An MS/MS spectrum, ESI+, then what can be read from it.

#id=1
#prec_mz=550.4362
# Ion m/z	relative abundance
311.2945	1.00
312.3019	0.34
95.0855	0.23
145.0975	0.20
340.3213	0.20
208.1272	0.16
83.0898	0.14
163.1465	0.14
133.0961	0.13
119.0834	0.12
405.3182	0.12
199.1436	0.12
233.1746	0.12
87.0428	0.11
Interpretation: Low-mass fragments fit 145.0975 C6H13N2O2+, 95.0855 C7H11+. No formula scored well. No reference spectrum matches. Retention time: 512 s.

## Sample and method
Sample origin: Homo sapiens
MS platform: maXis impact HD
This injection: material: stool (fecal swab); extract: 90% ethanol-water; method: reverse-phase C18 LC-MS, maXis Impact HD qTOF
Project: American Gut Phase 1 - Metabolomics
MassIVE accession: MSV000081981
